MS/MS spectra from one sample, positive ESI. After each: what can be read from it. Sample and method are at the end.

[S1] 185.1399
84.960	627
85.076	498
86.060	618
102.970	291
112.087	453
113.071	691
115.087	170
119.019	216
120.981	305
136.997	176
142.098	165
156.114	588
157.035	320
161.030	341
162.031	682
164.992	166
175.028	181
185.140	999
The ion is C8H17N4O+. This ion alone may not settle the call. tR 61 s.

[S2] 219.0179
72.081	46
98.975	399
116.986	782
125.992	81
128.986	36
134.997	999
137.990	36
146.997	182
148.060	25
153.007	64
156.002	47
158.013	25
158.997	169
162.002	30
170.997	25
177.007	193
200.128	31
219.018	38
Precursor loses C2H2O to 177.007, C2H4O2 to 158.997. Tentative formulas, best first: C4H13O6P2+ 0.48. tR 67 s.

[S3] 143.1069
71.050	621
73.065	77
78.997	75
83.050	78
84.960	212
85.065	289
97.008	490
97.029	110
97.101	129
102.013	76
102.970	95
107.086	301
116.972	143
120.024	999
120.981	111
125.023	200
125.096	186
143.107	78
The ion is C8H15O2+. tR 461 s.

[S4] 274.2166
149.120	191	C10H15N+•
159.105	38
187.136	71
188.107	48	C12H14NO+
203.131	86	C13H17NO+•
214.122	132
215.131	193
230.155	847	C15H20NO+
231.162	214	C15H21NO+•
256.170	64
256.207	45	C18H26N+
258.149	122
259.157	299
274.216	999	C18H28NO+ (precursor)
Tentative composition C18H28NO+. tR 515 s.

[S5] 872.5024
70.066	81	C4H8N+
73.029	120	C3H5O2+
81.070	83	C6H9+
85.029	228	C4H5O2+
97.029	86	C5H5O2+
105.070	84	C8H9+
109.101	53	C8H13+
115.039	57	C5H7O3+
124.113	74	C8H14N+
126.128	59	C8H16N+
146.132	48
161.133	220	C12H17+
255.211	78	C19H27+
297.951	57
817.326	67
872.505	999	C44H74NO16+ (precursor)
[M+H]+ of C44H73NO16; a weak lead is CC1CCC2(NC1)OC1CC3C4CCC5CC(OC6OC(CO)C(OC7OC(CO)C(O)C(O)C7OC7OCC(O)C(O)C7O)C(O)C6O)CCC5(C)C4CCC3(C)C1C2C or something close to it. tR 516 s.
Ranked candidates for C44H73NO16 [M+H]+: 0.29 CC1CCC2(NC1)OC1CC3C4CCC5CC(OC6OC(CO)C(OC7OC(CO)C(O)C(O)C7OC7OCC(O)C(O)C7O)C(O)C6O)CCC5(C)C4CCC3(C)C1C2C; 0.13 CC1CCC2(NC1)OC1CC3C4CCC5CC(OC6OC(CO)C(OC7OC(CO)C(O)C(OC8OCC(O)C(O)C8O)C7O)C(O)C6O)CCC5(C)C4CCC3(C)C1C2C; 0.58 other

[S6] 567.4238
70.066	756	C4H8N+
72.081	198	C4H10N+
86.097	668	C5H12N+
115.087	395	C5H11N2O+
141.102	184	C7H13N2O+
142.159	599	C9H20N+
169.098	143	C8H13N2O2+
169.134	268	C9H17N2O+
213.196	218	C12H25N2O+
241.191	221	C13H25N2O2+
255.243	161	C15H31N2O+
283.238	142	C16H31N2O2+
337.260	115	C18H33N4O2+
354.276	213	C19H36N3O3+
453.345	138	C24H45N4O4+
454.339	124	C23H44N5O4+
539.429	160	C28H55N6O4+
567.424	999	C29H55N6O5+ (precursor)
Tentative composition C29H55N6O5+. tR 563 s.

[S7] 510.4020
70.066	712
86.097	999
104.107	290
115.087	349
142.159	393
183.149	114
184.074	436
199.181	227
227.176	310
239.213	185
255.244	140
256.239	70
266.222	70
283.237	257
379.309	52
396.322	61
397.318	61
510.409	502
Fragments with one fitting formula: 142.159 C9H20N+, 115.087 C5H11N2O+, 104.107 C5H14NO+, 86.097 C5H12N+, 70.066 C4H8N+. tR 567 s.

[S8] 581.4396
70.066	702	C4H8N+
86.097	999	C5H12N+
115.087	386	C5H11N2O+
141.102	150	C7H13N2O+
142.159	571	C9H20N+
168.114	122	C8H14N3O+
169.098	136	C8H13N2O2+
183.150	220	C10H19N2O+
213.196	191	C12H25N2O+
241.191	207	C13H25N2O2+
255.243	137	C15H31N2O+
283.238	127	C16H31N2O2+
337.261	105	C18H33N4O2+
354.276	196	C19H36N3O3+
467.359	104	C25H47N4O4+
468.356	143	C24H46N5O4+
553.445	110	C29H57N6O4+
581.440	856	C30H57N6O5+ (precursor)
Tentative composition C30H57N6O5+. tR 570 s.

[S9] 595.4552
70.066	762	C4H8N+
72.081	213	C4H10N+
86.097	685	C5H12N+
115.087	407	C5H11N2O+
141.102	239	C7H13N2O+
169.098	143	C8H13N2O2+
169.134	280	C9H17N2O+
170.191	712	C11H24N+
186.124	119	C8H16N3O2+
241.228	214	C14H29N2O+
269.222	210	C15H29N2O2+
283.274	195	C17H35N2O+
311.269	154	C18H35N2O2+
382.307	188	C21H40N3O3+
481.376	127	C26H49N4O4+
482.371	128	C25H48N5O4+
567.461	178	C30H59N6O4+
595.455	999	C31H59N6O5+ (precursor)
Tentative composition C31H59N6O5+. tR 585 s.

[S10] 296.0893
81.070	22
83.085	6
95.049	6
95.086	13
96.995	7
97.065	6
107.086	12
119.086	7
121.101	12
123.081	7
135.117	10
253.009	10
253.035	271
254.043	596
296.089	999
Precursor loses C3H6 to 254.043. Tentative formulas, best first: C10H19NO7P+ 0.67; C15H15NNaO4+ 0.22. The first would be C10H18NO7P as [M+H]+. tR 587 s.

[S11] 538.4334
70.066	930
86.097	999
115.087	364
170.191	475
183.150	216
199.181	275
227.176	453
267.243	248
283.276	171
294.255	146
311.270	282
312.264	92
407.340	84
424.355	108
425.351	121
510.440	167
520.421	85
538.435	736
Precursor loses CO to 510.440. Fragments with one fitting formula: 170.191 C11H24N+, 115.087 C5H11N2O+, 86.097 C5H12N+, 70.066 C4H8N+. Tentative formulas, best first: C29H56N5O4+ 0.35. tR 589 s.

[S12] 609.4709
70.066	707	C4H8N+
86.097	999	C5H12N+
115.087	387	C5H11N2O+
141.102	188	C7H13N2O+
168.113	111	C8H14N3O+
169.097	125	C8H13N2O2+
170.191	651	C11H24N+
183.150	259	C10H19N2O+
186.124	101	C8H16N3O2+
241.228	175	C14H29N2O+
269.222	185	C15H29N2O2+
283.274	139	C17H35N2O+
299.207	111	C14H27N4O3+
311.269	124	C18H35N2O2+
382.308	205	C21H40N3O3+
496.386	162	C26H50N5O4+
581.477	130	C31H61N6O4+
609.471	828	C32H61N6O5+ (precursor)
Tentative composition C32H61N6O5+. tR 595 s.

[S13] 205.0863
72.937	32
90.948	20
91.054	24	C7H7+
113.964	180
121.065	48	C8H9O+
131.086	49	C10H11+
131.974	117
135.081	29	C9H11O+
144.057	20
145.102	20
149.097	23	C10H13O+
154.991	21
159.081	233	C11H11O+
161.096	26	C11H13O+
177.091	115	C11H13O2+
187.076	134	C12H11O2+
190.063	566	C11H10O3+•
205.086	999	C12H13O3+ (precursor)
Likely formula C12H12O3 ([M+H]+, ion C12H13O3+). tR 608 s.

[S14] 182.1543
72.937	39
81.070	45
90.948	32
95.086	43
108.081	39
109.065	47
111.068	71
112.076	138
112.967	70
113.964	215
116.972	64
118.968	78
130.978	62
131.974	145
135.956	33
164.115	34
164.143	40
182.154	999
Likely formula C11H19NO ([M+H]+, ion C11H20NO+). tR 638 s.

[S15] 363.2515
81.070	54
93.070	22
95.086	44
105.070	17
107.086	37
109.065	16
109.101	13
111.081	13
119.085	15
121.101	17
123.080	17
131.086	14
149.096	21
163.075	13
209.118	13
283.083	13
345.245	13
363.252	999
Tentative formulas, best first: C22H35O4+ 0.82. Under C22H35O4+: fragments: 345.245 C22H33O3+, 209.118 C12H17O3+, 163.075 C10H11O2+, 149.096 C10H13O+, 131.086 C10H11+, 123.080 C8H11O+, 121.101 C9H13+, 119.085 C9H11+, 111.081 C7H11O+, 109.101 C8H13+, 109.065 C7H9O+, 107.086 C8H11+, 105.070 C8H9+, 95.086 C7H11+, 93.070 C7H9+, 81.070 C6H9+. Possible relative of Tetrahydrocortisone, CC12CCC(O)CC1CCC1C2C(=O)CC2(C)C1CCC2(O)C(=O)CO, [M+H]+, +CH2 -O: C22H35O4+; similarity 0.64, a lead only. tR 648 s.

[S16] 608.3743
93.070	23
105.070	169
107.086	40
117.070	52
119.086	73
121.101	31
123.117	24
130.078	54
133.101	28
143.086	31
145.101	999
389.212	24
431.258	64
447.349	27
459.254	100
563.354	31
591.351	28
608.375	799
Tentative formulas, best first: C40H50NO4+ 0.58; C32H54N3O6S+ 0.14. Under C40H50NO4+: fragment formulas: 459.254 C30H35O4+, 431.258 C29H35O3+, 145.101 C11H13+, 119.086 C9H11+, 117.070 C9H9+, 107.086 C8H11+, 105.070 C8H9+. tR 662 s.

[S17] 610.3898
91.054	23
105.070	153	C8H9+
117.070	37
119.086	29
130.078	57
131.086	24
133.102	21
143.086	33
145.102	999	C11H13+
146.105	25
199.149	74	C15H19+
259.133	69	C16H19O3+
290.285	26
327.160	47	C20H23O4+
447.348	30
461.269	148	C30H37O4+
593.363	61	C40H49O4+
610.390	668	C40H52NO4+ (precursor)
Tentative composition C40H52NO4+. tR 676 s.

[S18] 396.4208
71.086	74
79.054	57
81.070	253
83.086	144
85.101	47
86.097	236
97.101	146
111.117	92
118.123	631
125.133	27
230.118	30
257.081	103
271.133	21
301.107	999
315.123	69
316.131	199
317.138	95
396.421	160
Fragments with one fitting formula: 118.123 C6H16NO+, 111.117 C8H15+, 97.101 C7H13+, 86.097 C5H12N+, 83.086 C6H11+, 81.070 C6H9+, 79.054 C6H7+, 71.086 C5H11+. tR 714 s.

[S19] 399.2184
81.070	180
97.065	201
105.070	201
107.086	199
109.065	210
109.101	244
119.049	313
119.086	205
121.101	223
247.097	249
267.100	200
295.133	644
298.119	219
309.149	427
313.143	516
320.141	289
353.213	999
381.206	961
Precursor loses CH2O2 to 353.213. Tentative formulas, best first: C24H31O5+ 0.89. Under C24H31O5+: fragments: 381.206 C24H29O4+, 353.213 C23H29O3+, 313.143 C19H21O4+, 309.149 C20H21O3+, 295.133 C19H19O3+, 247.097 C14H15O4+, 121.101 C9H13+, 119.086 C9H11+, 119.049 C8H7O+, 109.101 C8H13+, 109.065 C7H9O+, 107.086 C8H11+, 105.070 C8H9+, 97.065 C6H9O+, 81.070 C6H9+. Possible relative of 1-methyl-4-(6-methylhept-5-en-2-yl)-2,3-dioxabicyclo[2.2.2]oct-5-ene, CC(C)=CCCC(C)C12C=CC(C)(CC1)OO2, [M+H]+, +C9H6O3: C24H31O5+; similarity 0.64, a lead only. tR 721 s.

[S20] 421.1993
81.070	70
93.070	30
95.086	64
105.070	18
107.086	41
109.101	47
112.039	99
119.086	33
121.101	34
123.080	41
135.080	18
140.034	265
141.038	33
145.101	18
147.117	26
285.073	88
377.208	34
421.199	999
Fragments with one fitting formula: 147.117 C11H15+, 145.101 C11H13+, 140.034 C6H6NO3+, 121.101 C9H13+, 119.086 C9H11+, 112.039 C5H6NO2+, 109.101 C8H13+, 107.086 C8H11+, 105.070 C8H9+, 95.086 C7H11+, 93.070 C7H9+, 81.070 C6H9+. tR 729 s.

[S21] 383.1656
79.055	81	C6H7+
81.070	82	C6H9+
91.054	759	C7H7+
95.049	62	C6H7O+
95.086	59	C7H11+
105.034	79	C7H5O+
105.070	616	C8H9+
107.049	191	C7H7O+
107.086	88	C8H11+
109.101	96	C8H13+
117.070	101	C9H9+
121.029	150	C7H5O2+
121.101	66	C9H13+
123.042	104
123.081	94	C8H11O+
181.084	56
233.096	56	C17H13O+
383.165	999	C26H23O3+ (precursor)
Likely formula C26H22O3 ([M+H]+, ion C26H23O3+). tR 749 s.

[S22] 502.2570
81.034	44	C5H5O+
81.070	16	C6H9+
95.086	18	C7H11+
97.065	17	C6H9O+
105.071	7	C8H9+
107.085	9	C8H11+
109.101	18	C8H13+
119.086	17	C9H11+
121.101	8	C9H13+
123.080	17	C8H11O+
148.998	7
372.159	16	C22H23NNaO3+
411.157	132
447.347	10
456.253	24	C28H35NNaO3+
458.267	40	C28H37NNaO3+
484.247	163	C29H35NNaO4+
502.258	999	C29H37NNaO5+ (precursor)
Tentative composition C29H37NNaO5+. This ion alone may not settle the call. tR 757 s.

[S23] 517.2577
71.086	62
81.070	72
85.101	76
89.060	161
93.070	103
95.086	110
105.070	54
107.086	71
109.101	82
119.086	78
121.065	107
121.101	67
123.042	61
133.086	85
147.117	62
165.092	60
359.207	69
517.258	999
Tentative formulas, best first: C25H42O9P+ 0.51; C24H41N2O8S+ 0.10. Under C25H42O9P+: fragments: 165.092 C10H13O2+, 147.117 C11H15+, 133.086 C6H13O3+, 121.101 C9H13+, 121.065 C8H9O+, 119.086 C9H11+, 109.101 C8H13+, 107.086 C8H11+, 105.070 C8H9+, 95.086 C7H11+, 93.070 C7H9+, 89.060 C4H9O2+, 85.101 C6H13+, 81.070 C6H9+, 71.086 C5H11+. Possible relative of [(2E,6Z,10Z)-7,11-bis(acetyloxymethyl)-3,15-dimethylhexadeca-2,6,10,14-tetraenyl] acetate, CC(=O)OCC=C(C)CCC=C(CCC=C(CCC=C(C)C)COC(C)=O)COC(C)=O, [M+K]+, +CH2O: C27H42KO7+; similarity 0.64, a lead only. tR 791 s.

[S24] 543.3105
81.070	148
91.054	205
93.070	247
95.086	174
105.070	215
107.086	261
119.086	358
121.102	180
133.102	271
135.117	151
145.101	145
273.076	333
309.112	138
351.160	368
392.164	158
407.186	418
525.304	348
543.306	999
Tentative formulas, best first: C35H43O5+ 0.60; C27H47N2O7S+ 0.32. Under C35H43O5+: assigned ions: 525.304 C35H41O4+, 407.186 C25H27O5+, 351.160 C22H23O4+, 309.112 C19H17O4+, 273.076 C15H13O5+, 145.101 C11H13+, 135.117 C10H15+, 133.102 C10H13+, 121.102 C9H13+, 119.086 C9H11+, 107.086 C8H11+, 105.070 C8H9+, 95.086 C7H11+, 93.070 C7H9+, 91.054 C7H7+, 81.070 C6H9+. tR 798 s.

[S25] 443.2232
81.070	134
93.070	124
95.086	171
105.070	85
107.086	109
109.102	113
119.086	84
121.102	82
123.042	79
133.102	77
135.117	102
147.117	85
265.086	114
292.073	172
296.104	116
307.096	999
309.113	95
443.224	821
Fragments with one fitting formula: 147.117 C11H15+, 135.117 C10H15+, 133.102 C10H13+, 121.102 C9H13+, 119.086 C9H11+, 109.102 C8H13+, 107.086 C8H11+, 105.070 C8H9+, 95.086 C7H11+, 93.070 C7H9+, 81.070 C6H9+. Tentative formulas, best first: C29H31O4+ 0.47. tR 803 s.

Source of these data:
Species named by the depositors: Solanum lycopersicum
Instrument: Q Exactive
Sample metadata: method: Scherzo column, positive ESI, Q Exactive; material: soil; extract: methanol-water (1:1)
Title: Tomato Endophyte Positive Mode
Keywords: Tomato, Endophyte
